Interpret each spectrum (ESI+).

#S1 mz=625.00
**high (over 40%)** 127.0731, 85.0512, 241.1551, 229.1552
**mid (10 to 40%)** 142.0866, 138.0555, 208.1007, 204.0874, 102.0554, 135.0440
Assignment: Likely inorganic or metal-containing ion. A better scan would help confirm this. Observed at 28 s.

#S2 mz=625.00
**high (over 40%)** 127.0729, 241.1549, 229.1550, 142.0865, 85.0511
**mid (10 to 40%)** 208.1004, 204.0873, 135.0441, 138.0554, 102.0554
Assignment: Likely inorganic or metal-containing ion. A better scan would help confirm this. Observed at 28 s.

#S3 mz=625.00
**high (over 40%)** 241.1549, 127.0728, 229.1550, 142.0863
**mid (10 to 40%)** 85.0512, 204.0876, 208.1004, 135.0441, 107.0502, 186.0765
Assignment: Likely inorganic or metal-containing ion. A better scan would help confirm this. Observed at 29 s.

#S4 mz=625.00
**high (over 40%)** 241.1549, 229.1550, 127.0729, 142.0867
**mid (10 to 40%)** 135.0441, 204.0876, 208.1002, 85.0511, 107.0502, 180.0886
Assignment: Likely inorganic or metal-containing ion. A better scan would help confirm this. Observed at 29 s.

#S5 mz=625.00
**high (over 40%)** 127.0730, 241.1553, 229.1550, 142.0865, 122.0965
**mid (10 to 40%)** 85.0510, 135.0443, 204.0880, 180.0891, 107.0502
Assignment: Likely inorganic or metal-containing ion. A better scan would help confirm this. Observed at 29 s.

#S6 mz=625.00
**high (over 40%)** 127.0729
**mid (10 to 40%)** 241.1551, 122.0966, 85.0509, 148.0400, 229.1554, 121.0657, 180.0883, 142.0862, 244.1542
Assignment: Likely inorganic or metal-containing ion. A better scan would help confirm this. Observed at 30 s.

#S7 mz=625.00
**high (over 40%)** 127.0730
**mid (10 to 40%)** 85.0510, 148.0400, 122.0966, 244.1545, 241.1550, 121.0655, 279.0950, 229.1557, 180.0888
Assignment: Likely inorganic or metal-containing ion. A better scan would help confirm this. Observed at 30 s.

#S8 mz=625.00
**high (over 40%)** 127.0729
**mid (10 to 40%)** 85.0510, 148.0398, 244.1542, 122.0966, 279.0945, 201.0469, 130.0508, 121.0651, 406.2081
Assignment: Likely inorganic or metal-containing ion. A better scan would help confirm this. Observed at 30 s.

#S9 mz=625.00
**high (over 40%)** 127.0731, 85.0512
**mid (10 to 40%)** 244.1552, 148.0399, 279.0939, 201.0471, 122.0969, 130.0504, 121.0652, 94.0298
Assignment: Likely inorganic or metal-containing ion. A better scan would help confirm this. Observed at 30 s.

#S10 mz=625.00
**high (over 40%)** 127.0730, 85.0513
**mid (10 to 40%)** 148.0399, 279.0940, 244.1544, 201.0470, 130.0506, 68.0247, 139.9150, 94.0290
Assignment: Likely inorganic or metal-containing ion. A better scan would help confirm this. Observed at 31 s.

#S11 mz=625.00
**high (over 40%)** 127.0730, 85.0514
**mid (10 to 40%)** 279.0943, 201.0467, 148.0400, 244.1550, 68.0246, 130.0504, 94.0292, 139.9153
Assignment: Likely inorganic or metal-containing ion. A better scan would help confirm this. Observed at 31 s.

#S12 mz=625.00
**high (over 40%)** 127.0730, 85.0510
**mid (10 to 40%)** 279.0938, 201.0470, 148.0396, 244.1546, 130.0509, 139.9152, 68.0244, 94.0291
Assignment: Likely inorganic or metal-containing ion. A better scan would help confirm this. Observed at 31 s.

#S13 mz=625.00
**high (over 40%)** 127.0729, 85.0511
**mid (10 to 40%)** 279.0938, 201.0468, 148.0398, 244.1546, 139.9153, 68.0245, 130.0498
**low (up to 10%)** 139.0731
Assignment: Likely inorganic or metal-containing ion. A better scan would help confirm this. Observed at 31 s.

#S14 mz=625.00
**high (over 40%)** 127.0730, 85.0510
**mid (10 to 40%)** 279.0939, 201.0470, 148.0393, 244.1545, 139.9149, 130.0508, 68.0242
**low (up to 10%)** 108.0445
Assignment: Likely inorganic or metal-containing ion. A better scan would help confirm this. Observed at 32 s.

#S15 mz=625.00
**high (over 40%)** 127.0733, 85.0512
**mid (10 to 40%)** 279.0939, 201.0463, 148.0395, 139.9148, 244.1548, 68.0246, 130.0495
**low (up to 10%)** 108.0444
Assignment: Likely inorganic or metal-containing ion. A better scan would help confirm this. Observed at 32 s.

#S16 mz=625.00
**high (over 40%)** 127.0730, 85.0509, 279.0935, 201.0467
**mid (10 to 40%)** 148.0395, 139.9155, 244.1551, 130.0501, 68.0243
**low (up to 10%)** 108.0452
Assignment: Likely inorganic or metal-containing ion. A better scan would help confirm this. Observed at 32 s.

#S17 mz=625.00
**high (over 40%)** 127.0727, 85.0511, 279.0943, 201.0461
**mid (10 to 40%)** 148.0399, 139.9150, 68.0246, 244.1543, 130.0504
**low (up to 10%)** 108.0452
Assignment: Likely inorganic or metal-containing ion. A better scan would help confirm this. Observed at 32 s.

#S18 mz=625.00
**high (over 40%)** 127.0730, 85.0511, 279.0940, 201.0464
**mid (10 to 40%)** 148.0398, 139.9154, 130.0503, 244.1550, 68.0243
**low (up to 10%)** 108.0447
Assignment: Likely inorganic or metal-containing ion. A better scan would help confirm this. Observed at 33 s.

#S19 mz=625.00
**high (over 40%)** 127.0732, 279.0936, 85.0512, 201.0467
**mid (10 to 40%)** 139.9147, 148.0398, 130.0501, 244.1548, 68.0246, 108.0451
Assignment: Likely inorganic or metal-containing ion. A better scan would help confirm this. Observed at 33 s.

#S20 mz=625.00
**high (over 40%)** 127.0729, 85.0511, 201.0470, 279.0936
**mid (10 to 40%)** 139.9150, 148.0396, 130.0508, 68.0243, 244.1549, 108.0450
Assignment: Likely inorganic or metal-containing ion. A better scan would help confirm this. Observed at 33 s.

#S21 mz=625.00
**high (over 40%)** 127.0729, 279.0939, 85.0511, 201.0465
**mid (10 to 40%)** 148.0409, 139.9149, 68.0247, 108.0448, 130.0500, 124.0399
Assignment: Likely inorganic or metal-containing ion. A better scan would help confirm this. Observed at 33 s.

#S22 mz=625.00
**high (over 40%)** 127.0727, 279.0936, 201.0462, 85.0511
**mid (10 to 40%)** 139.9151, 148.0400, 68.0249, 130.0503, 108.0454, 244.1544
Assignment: Likely inorganic or metal-containing ion. A better scan would help confirm this. Observed at 34 s.

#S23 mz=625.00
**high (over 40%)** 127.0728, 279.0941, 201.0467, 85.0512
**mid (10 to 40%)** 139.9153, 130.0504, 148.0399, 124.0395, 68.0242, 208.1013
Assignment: Likely inorganic or metal-containing ion. A better scan would help confirm this. Observed at 34 s.

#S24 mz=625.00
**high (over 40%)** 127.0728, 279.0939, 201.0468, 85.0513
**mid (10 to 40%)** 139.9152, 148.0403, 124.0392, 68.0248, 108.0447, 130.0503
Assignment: Likely inorganic or metal-containing ion. A better scan would help confirm this. Observed at 34 s.

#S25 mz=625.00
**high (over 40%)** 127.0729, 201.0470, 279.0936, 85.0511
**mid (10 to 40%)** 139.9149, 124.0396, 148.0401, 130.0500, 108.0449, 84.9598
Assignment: Likely inorganic or metal-containing ion. A better scan would help confirm this. Observed at 35 s.

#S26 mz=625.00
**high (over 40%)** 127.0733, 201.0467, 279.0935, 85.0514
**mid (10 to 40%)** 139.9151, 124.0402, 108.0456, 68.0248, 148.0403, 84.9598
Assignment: Likely inorganic or metal-containing ion. A better scan would help confirm this. Observed at 35 s.

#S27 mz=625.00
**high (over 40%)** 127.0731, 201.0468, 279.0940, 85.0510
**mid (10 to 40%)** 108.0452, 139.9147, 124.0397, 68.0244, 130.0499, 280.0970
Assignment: Likely inorganic or metal-containing ion. A better scan would help confirm this. Observed at 35 s.

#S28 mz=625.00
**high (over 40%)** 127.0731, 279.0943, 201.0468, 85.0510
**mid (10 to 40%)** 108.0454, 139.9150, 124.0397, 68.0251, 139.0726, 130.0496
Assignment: Likely inorganic or metal-containing ion. A better scan would help confirm this. Observed at 35 s.

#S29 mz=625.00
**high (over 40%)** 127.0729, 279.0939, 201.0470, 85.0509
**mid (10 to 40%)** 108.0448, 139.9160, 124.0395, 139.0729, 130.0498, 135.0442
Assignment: Likely inorganic or metal-containing ion. A better scan would help confirm this. Observed at 36 s.

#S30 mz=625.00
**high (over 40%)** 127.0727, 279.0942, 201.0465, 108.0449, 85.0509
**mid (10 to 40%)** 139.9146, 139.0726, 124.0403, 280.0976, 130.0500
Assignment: Likely inorganic or metal-containing ion. A better scan would help confirm this. Observed at 36 s.

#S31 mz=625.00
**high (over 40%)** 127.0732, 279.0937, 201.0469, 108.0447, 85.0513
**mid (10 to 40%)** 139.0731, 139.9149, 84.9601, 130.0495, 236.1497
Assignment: Likely inorganic or metal-containing ion. A better scan would help confirm this. Observed at 36 s.

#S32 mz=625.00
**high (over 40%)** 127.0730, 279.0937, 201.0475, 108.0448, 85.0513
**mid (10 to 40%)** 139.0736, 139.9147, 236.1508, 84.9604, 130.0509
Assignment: Likely inorganic or metal-containing ion. A better scan would help confirm this. Observed at 36 s.

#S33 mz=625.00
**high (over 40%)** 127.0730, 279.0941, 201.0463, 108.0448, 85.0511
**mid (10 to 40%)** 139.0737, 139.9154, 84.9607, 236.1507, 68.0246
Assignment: Likely inorganic or metal-containing ion. A better scan would help confirm this. Observed at 37 s.

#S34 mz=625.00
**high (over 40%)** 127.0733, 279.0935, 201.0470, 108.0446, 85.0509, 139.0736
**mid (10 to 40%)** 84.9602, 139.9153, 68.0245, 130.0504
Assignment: Likely inorganic or metal-containing ion. A better scan would help confirm this. Observed at 37 s.

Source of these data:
Source given for the study: cover crops
Study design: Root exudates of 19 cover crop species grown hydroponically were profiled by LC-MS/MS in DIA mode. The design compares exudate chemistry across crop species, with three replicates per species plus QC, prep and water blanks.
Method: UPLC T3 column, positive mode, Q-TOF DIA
Setting: hydroponic
Material: root exudate
Title: CoverCrop RootExudates LCMS/MS DIA
Accession: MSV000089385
